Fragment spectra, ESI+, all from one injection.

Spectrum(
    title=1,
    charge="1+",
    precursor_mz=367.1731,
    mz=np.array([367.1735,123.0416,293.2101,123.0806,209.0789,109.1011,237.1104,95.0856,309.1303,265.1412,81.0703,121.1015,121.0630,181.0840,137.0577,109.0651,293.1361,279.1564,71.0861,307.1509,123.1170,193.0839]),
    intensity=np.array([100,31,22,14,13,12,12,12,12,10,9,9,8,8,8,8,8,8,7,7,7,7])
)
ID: C17H28NaO7+; most likely C17H28O7 as [M+Na]+. No structure assigned. (p = 0.75). Retention 781 s.
Peak assignments: m/z 71.0861 C5H11+; m/z 81.0703 C6H9+; m/z 95.0856 C7H11+; m/z 109.0651 C7H9O+; m/z 109.1011 C8H13+; m/z 121.0630 C6H10NaO+; m/z 121.1015 C9H13+; m/z 123.0416 C5H8NaO2+; m/z 123.0806 C8H11O+; m/z 123.1170 C9H15+; m/z 137.0577 C6H10NaO2+; m/z 181.0840 C8H14NaO3+; m/z 193.0839 C9H14NaO3+; m/z 209.0789 C9H14NaO4+; m/z 237.1104 C11H18NaO4+; m/z 265.1412 C13H22NaO4+; m/z 279.1564 C14H24NaO4+ (C3H4O3 lost); m/z 293.1361 C14H22NaO5+ (C3H6O2 lost); m/z 367.1735 C17H28NaO7+ (precursor)

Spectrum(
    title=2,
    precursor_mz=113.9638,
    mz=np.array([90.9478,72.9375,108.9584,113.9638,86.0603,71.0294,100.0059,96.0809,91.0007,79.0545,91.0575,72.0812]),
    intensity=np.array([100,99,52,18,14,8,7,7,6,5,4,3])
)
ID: Probably not a sample metabolite as such: iron adduct ion, FeC2H4NO+. (p = 0.97). Retention 782 s.

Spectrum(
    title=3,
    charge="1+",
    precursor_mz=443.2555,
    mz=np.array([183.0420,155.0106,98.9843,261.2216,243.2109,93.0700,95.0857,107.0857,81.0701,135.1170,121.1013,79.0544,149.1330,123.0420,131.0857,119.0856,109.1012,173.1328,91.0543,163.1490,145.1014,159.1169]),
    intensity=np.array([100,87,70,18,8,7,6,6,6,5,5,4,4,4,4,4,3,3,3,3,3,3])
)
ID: Small ions: 135.1170 C10H15+, 121.1013 C9H13+, 107.0857 C8H11+, 95.0857 C7H11+, 93.0700 C7H9+, 81.0701 C6H9+. Tentative formulas, best first: C23H40O6P+ (score 0.27, explains 94%). Retention 778 s.

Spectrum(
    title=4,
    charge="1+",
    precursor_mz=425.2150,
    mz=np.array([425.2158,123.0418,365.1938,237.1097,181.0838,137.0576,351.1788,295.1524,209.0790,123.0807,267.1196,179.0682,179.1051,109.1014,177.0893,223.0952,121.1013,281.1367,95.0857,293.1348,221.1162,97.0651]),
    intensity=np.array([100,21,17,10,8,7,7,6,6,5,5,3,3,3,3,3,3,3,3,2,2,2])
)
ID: C20H34NaO8+; most likely C20H34O8 as [M+Na]+. No structure assigned. (p = 0.84). Retention 781 s.
Peak assignments: m/z 95.0857 C7H11+; m/z 97.0651 C6H9O+; m/z 109.1014 C8H13+; m/z 121.1013 C9H13+; m/z 123.0418 C5H8NaO2+; m/z 123.0807 C8H11O+; m/z 137.0576 C6H10NaO2+; m/z 177.0893 C9H14NaO2+; m/z 179.0682 C8H12NaO3+; m/z 179.1051 C9H16NaO2+; m/z 181.0838 C8H14NaO3+; m/z 209.0790 C9H14NaO4+; m/z 223.0952 C10H16NaO4+; m/z 237.1097 C11H18NaO4+; m/z 281.1367 C13H22NaO5+; m/z 295.1524 C14H24NaO5+; m/z 351.1788 C17H28NaO6+ (C3H6O2 lost); m/z 365.1938 C18H30NaO6+ (C2H4O2 lost); m/z 425.2158 C20H34NaO8+ (precursor)

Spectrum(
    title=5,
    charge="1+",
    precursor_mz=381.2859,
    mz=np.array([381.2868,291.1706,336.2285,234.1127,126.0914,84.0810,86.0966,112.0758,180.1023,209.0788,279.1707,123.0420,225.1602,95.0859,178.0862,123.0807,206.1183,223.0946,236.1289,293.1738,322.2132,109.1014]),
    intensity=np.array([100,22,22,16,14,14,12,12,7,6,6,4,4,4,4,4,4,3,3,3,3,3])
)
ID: Mass differences fit C2H7N to 336.2285, C3H9N to 322.2132. Small ions: 126.0914 C7H12NO+, 123.0807 C8H11O+, 112.0758 C6H10NO+, 109.1014 C8H13+, 95.0859 C7H11+, 86.0966 C5H12N+, 84.0810 C5H10N+. Retention 781 s.

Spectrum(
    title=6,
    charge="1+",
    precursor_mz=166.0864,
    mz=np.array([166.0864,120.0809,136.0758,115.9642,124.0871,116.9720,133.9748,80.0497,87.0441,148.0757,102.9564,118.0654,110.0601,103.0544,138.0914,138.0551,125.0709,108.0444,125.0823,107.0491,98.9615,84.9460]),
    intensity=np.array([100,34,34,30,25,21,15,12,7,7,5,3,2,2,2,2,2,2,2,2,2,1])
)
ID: C9H12NO2+; most likely C9H11NO2 as [M+H]+. No structure assigned. Retention 777 s.

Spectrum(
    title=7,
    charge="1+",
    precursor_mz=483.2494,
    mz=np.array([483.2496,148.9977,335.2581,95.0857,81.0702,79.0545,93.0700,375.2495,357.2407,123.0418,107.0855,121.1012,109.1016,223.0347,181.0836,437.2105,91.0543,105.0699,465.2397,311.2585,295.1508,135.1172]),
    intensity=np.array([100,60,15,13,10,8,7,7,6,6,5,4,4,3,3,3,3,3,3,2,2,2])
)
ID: Ion formula probably C23H41NaO7P+. (p = 0.58). Retention 776 s.
Chance of each structure for C23H41O7P [M+Na]+: 0.47 CCC=CCC=CCC=CCCCCCCCC(=O)OCC(O)COP(=O)(O)OCC; 0.53 something else
Peak assignments: m/z 79.0545 C6H7+; m/z 81.0702 C6H9+; m/z 91.0543 C7H7+; m/z 93.0700 C7H9+; m/z 95.0857 C7H11+; m/z 105.0699 C8H9+; m/z 107.0855 C8H11+; m/z 109.1016 C8H13+; m/z 121.1012 C9H13+; m/z 123.0418 C5H8NaO2+; m/z 148.9977 C2H7NaO4P+; m/z 181.0836 C8H14NaO3+; m/z 223.0347 C5H13NaO6P+; m/z 335.2581 C21H35O3+; m/z 465.2397 C23H39NaO6P+ (H2O lost); m/z 483.2496 C23H41NaO7P+ (precursor)

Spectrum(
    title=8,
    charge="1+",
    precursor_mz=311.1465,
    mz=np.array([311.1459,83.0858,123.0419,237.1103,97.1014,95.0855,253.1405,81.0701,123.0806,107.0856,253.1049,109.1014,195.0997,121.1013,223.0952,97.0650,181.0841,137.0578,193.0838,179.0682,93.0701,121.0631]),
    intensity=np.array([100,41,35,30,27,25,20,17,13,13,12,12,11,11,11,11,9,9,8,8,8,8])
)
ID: C14H24NaO6+; most likely C14H24O6 as [M+Na]+. No structure assigned. This scan alone may not settle the call. (p = 0.71). Retention 776 s.
Peak assignments: m/z 81.0701 C6H9+; m/z 83.0858 C6H11+; m/z 93.0701 C7H9+; m/z 95.0855 C7H11+; m/z 97.0650 C6H9O+; m/z 97.1014 C7H13+; m/z 107.0856 C8H11+; m/z 109.1014 C8H13+; m/z 121.0631 C6H10NaO+; m/z 121.1013 C9H13+; m/z 123.0419 C5H8NaO2+; m/z 123.0806 C8H11O+; m/z 137.0578 C6H10NaO2+; m/z 179.0682 C8H12NaO3+; m/z 181.0841 C8H14NaO3+; m/z 193.0838 C9H14NaO3+; m/z 195.0997 C9H16NaO3+; m/z 223.0952 C10H16NaO4+ (C4H8O2 lost); m/z 237.1103 C11H18NaO4+ (C3H6O2 lost); m/z 253.1049 C11H18NaO5+ (C3H6O lost); m/z 253.1405 C12H22NaO4+ (C2H2O2 lost); m/z 311.1459 C14H24NaO6+ (precursor)

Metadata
Acquired on: Q Exactive
Study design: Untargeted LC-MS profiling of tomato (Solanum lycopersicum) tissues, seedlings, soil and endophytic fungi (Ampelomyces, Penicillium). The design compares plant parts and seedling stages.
Run type: blank
Method: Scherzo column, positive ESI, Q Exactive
Study: Tomato Endophyte Positive Mode
